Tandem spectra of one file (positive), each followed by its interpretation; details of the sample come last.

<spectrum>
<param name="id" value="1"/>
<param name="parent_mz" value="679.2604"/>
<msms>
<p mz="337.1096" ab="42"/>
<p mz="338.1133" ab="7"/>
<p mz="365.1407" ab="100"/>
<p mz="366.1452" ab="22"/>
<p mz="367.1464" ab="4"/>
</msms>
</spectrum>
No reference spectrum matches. Ranked ion formulas (unconfirmed): C33H43O15+ (96% of fragment height). RT 8.8 min.

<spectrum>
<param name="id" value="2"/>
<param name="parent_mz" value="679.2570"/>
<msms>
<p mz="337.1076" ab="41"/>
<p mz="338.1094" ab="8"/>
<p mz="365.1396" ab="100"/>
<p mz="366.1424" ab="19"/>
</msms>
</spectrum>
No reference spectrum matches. Ranked ion formulas (unconfirmed): C33H43O15+ (100% of fragment height). RT 9.9 min.

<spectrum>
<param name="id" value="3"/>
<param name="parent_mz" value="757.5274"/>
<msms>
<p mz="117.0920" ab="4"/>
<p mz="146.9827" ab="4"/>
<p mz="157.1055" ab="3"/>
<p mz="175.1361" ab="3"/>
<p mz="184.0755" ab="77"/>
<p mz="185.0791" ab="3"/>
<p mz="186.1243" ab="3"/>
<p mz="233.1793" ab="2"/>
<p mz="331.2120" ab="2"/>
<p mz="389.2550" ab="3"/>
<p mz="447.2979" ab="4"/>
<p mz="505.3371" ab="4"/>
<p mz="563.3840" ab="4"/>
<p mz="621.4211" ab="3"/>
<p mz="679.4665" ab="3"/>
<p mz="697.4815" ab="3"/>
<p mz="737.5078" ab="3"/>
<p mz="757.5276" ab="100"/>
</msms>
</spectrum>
Best ion formula, uncertain: C42H75N2NaO6P+. This ion alone may not settle the call. RT 9.4 min.
Fragment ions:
- 757.5276 C42H75N2NaO6P+ (precursor)
- 184.0755 C12H10NO+
- 117.0920 C6H13O2+

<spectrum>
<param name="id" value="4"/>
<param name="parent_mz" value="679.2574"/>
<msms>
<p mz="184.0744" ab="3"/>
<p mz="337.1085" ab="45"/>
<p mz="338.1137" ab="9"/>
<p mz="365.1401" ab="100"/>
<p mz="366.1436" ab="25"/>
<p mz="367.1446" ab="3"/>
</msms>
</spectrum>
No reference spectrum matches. Ranked ion formulas (unconfirmed): C33H43O15+ (96% of fragment height); C40H39O10+ (96% of fragment height). RT 9.3 min.

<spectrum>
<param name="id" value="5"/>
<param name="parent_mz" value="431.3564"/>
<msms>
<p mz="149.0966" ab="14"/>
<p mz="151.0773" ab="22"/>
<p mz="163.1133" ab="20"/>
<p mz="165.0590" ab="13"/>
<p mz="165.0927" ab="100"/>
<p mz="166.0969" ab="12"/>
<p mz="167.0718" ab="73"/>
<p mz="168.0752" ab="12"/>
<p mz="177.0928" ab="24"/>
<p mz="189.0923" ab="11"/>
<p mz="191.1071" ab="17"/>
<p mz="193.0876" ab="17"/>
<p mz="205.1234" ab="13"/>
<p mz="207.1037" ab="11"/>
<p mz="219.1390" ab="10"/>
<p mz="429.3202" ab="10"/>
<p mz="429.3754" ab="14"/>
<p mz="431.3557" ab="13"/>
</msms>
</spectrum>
Best ion formula, uncertain: C28H47O3+. A better scan would help confirm this. Much of the strong signal is not assigned to this ion. RT 10.1 min.

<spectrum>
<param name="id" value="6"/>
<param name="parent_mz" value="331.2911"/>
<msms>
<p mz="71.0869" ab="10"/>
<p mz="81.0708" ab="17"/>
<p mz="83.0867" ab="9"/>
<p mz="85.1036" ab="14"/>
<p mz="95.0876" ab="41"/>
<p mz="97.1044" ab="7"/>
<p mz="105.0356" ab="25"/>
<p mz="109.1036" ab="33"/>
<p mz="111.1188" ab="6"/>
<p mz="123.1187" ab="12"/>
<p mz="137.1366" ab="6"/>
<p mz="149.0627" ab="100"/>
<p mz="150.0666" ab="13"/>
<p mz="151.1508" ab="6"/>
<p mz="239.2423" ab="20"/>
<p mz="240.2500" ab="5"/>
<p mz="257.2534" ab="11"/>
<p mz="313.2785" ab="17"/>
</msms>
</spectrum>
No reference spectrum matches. No formula scored well. Losses from the precursor: H2O to 313.2785. By mass alone: 83.0867 C6H11+, 81.0708 C6H9+, 71.0869 C5H11+. RT 7.9 min.

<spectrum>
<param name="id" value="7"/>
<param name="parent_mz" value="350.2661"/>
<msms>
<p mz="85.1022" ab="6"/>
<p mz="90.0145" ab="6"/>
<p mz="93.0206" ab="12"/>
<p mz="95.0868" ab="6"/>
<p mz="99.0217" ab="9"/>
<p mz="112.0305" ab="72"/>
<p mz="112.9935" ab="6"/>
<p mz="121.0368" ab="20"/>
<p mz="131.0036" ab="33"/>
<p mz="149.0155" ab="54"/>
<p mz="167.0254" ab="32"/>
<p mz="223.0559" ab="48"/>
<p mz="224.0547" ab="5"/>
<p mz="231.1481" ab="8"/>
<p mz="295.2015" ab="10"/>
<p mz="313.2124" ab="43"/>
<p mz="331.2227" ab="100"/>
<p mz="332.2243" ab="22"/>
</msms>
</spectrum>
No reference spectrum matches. No formula scored well. By mass alone: 95.0868 C7H11+, 85.1022 C6H13+. RT 7.9 min.

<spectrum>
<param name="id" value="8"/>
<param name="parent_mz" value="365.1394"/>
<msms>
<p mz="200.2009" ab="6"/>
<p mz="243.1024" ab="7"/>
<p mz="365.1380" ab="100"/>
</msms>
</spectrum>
Best ion formula, uncertain: C20H22NaO5+. A better scan would help confirm this. RT 9.7 min.
Fragment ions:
- 365.1380 C20H22NaO5+ (precursor)
- 243.1024 C15H15O3+ loss of C5H7NaO2

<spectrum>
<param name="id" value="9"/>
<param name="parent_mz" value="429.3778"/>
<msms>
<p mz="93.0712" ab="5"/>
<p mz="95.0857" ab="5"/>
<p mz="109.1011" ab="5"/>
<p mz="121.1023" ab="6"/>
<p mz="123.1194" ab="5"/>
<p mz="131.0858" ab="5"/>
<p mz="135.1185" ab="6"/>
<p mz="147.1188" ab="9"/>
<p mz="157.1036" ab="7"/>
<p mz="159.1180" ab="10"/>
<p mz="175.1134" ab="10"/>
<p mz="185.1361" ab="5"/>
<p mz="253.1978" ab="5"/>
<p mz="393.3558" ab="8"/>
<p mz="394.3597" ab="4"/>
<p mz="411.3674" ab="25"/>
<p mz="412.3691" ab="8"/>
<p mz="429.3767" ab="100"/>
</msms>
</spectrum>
The ion is C29H49O2+. A better scan would help confirm this. RT 9.4 min.

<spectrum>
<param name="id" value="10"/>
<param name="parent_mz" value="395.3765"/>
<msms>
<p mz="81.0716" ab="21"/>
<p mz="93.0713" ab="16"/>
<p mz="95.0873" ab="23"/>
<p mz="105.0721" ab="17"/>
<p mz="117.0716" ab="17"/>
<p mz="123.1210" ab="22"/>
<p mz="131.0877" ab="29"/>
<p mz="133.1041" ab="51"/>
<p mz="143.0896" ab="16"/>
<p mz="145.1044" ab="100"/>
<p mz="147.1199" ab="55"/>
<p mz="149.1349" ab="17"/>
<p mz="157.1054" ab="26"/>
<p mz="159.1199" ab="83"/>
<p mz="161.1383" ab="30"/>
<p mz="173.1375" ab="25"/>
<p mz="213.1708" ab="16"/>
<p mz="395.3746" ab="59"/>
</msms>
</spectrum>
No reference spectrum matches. No formula scored well. By mass alone: 161.1383 C6H17N4O+, 93.0713 C7H9+. RT 7.8 min.

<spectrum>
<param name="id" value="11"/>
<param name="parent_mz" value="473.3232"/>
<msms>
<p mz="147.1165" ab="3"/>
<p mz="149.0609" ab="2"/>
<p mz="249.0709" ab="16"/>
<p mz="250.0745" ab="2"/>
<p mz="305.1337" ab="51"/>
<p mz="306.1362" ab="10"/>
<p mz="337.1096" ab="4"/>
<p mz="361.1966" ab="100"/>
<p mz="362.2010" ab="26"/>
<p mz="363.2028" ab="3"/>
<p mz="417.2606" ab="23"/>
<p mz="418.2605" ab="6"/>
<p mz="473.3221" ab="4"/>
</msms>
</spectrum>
Likely formula C29H45O3P ([M+H]+, ion C29H46O3P+). Much of the strong signal is not assigned to this ion. RT 9.3 min.

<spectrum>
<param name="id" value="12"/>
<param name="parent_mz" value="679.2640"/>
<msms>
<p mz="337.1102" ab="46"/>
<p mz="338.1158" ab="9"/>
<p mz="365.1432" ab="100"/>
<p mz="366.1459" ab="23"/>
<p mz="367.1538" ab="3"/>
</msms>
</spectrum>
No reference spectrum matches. Ranked ion formulas (unconfirmed): C33H43O15+ (100% of fragment height). RT 8.2 min.

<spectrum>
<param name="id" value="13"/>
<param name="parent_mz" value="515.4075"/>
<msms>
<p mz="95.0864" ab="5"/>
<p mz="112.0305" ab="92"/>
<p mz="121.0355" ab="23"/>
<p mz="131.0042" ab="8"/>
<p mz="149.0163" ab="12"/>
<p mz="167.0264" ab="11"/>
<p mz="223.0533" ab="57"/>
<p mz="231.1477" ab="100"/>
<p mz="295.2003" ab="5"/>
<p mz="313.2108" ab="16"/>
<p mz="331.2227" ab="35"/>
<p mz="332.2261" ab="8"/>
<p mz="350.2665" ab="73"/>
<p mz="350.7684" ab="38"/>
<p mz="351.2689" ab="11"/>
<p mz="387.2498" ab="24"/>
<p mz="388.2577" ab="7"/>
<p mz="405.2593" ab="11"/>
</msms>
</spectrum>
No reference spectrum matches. Ranked ion formulas (unconfirmed): C28H55N2O6+ (77% of fragment height). By mass alone: 95.0864 C7H11+. RT 7.9 min.

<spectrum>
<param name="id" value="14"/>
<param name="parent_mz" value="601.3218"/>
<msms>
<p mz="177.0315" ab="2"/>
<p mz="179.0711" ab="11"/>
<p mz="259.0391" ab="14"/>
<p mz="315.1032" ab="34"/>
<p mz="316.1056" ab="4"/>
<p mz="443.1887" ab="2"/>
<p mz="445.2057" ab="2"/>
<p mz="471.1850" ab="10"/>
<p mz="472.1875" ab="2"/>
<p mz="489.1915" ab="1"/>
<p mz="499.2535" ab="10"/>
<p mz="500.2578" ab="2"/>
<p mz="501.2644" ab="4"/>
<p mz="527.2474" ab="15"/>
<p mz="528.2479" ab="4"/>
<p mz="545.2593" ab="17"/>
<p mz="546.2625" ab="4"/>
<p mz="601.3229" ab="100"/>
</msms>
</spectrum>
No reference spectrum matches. Ranked ion formulas (unconfirmed): C30H49O12+ (93% of fragment height). Losses from the precursor: C4H8 to 545.2593. RT 8.2 min.

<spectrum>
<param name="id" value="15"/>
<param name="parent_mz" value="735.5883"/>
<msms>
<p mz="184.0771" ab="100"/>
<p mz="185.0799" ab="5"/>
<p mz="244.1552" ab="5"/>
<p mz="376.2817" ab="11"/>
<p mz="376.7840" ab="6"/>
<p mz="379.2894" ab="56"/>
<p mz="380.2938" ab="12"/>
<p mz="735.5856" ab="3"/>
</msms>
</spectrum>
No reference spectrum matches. Ranked ion formulas (unconfirmed): C43H79N2O7+ (88% of fragment height). RT 8.0 min.

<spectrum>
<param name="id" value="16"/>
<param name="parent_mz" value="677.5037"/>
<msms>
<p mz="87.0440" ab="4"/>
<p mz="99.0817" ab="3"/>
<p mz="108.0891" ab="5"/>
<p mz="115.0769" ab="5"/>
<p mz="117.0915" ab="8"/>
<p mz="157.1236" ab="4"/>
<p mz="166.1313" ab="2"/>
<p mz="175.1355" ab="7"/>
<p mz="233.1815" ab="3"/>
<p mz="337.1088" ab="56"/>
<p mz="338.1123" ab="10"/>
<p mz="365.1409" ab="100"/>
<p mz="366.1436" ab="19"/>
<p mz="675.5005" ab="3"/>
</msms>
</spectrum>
Best ion formula, uncertain: C37H70N2NaO7+. A better scan would help confirm this. RT 9.0 min.

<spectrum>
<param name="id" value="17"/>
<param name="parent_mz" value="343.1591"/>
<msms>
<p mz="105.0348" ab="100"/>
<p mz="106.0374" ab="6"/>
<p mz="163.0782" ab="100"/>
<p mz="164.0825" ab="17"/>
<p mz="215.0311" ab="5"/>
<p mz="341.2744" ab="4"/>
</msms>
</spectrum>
[M+H]+ of C20H22O5; best candidate, uncertain: Di(propylene glycol) dibenzoate, CC(COCC(C)OC(=O)c1ccccc1)OC(=O)c1ccccc1. RT 8.4 min.

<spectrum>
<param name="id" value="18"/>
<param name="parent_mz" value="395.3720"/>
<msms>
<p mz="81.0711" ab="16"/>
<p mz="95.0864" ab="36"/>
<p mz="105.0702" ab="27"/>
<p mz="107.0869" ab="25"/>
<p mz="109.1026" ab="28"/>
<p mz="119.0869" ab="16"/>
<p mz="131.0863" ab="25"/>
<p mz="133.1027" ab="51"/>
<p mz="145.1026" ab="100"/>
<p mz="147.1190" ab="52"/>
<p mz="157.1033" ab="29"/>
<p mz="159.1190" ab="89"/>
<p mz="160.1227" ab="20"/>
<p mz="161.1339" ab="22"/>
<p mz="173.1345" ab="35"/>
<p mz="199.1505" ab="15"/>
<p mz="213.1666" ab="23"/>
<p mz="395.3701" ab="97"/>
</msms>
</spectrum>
Best ion formula, uncertain: C29H47+. A better scan would help confirm this. RT 9.2 min.

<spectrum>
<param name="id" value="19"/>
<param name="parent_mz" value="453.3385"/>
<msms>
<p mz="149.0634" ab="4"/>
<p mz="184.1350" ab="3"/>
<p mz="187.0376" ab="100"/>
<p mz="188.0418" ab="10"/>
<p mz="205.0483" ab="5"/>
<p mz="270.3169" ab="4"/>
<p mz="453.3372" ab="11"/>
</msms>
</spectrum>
Best ion formula, uncertain: C28H46NaO3+. This ion alone may not settle the call. RT 10.1 min.

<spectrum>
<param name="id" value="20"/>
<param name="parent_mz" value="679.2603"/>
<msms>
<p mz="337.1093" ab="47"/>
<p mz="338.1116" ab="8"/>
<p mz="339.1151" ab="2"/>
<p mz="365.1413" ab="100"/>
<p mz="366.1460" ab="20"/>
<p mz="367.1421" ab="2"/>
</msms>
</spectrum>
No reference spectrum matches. Ranked ion formulas (unconfirmed): C33H43O15+ (91% of fragment height). RT 8.7 min.

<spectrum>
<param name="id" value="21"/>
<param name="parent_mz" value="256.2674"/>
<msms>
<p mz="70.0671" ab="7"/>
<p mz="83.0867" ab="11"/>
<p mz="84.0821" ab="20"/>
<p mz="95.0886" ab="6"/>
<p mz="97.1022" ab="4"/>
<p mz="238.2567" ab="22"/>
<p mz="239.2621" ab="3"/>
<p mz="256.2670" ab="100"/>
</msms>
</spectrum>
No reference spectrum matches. No formula scored well. Losses from the precursor: H2O to 238.2567. By mass alone: 97.1022 C7H13+, 84.0821 C5H10N+, 83.0867 C6H11+. Often a marker: 84.0821 (lysine or pipecolate immonium); isomers are possible. RT 8.7 min.

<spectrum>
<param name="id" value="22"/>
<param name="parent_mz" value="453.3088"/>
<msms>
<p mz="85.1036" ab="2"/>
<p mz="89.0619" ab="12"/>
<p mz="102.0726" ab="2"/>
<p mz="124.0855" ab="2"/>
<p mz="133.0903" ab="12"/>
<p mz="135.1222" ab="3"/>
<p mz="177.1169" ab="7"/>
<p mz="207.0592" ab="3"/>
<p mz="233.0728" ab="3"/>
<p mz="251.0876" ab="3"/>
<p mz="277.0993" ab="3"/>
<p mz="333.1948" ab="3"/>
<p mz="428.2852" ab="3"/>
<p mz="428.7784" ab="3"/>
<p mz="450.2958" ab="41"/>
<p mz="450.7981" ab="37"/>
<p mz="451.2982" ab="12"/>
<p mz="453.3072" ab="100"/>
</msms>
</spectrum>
Best ion formula, uncertain: C22H45O9+. The call may need more than this one scan. RT 7.4 min.

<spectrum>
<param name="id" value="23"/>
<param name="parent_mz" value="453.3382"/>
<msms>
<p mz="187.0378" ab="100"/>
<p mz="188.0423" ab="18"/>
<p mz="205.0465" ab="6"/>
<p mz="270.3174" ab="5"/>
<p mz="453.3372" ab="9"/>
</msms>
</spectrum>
Best ion formula, uncertain: C28H46NaO3+. This ion alone may not settle the call. RT 10.0 min.

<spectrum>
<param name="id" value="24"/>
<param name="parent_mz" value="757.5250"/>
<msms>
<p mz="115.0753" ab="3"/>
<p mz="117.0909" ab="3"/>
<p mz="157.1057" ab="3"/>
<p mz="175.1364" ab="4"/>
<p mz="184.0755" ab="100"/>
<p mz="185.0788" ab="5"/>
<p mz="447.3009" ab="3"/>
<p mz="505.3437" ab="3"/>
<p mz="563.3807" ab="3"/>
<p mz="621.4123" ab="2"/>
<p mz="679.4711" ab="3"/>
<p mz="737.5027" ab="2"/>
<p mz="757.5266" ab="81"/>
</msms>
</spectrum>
Best ion formula, uncertain: C42H75N2NaO6P+. This ion alone may not settle the call. RT 9.5 min.
Fragment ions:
- 757.5266 C42H75N2NaO6P+ (precursor)
- 184.0755 C12H10NO+

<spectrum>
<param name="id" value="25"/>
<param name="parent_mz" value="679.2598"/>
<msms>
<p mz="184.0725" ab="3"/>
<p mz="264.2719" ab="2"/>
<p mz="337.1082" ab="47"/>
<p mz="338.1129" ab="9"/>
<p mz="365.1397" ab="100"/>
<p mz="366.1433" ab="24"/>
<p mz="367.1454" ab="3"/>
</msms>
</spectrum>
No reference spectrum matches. Ranked ion formulas (unconfirmed): C33H43O15+ (95% of fragment height). RT 9.3 min.

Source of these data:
Organism: Homo sapiens
Acquired on: maXis
Preparation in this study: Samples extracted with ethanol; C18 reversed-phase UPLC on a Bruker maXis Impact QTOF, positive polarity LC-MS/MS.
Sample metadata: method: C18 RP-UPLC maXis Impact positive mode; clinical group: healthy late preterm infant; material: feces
